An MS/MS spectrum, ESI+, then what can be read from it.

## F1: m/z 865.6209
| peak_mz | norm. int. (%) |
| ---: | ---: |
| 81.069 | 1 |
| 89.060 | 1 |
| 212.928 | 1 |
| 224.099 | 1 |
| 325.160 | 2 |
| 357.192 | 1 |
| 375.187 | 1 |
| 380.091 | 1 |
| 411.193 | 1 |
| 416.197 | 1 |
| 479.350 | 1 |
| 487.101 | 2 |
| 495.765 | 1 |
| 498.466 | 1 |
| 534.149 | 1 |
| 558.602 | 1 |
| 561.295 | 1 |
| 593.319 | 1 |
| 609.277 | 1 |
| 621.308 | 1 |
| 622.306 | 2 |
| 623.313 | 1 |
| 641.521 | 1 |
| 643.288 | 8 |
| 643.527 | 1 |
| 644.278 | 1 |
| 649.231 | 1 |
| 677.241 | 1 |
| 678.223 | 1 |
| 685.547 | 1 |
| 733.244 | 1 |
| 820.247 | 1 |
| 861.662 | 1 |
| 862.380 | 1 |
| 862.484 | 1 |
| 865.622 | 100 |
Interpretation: By mass alone: 89.060 C4H9O2+, 81.069 C6H9+. It comes off at 673 s.

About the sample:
Species: Citrus sinensis
Acquired on: maXis 4G
Preparation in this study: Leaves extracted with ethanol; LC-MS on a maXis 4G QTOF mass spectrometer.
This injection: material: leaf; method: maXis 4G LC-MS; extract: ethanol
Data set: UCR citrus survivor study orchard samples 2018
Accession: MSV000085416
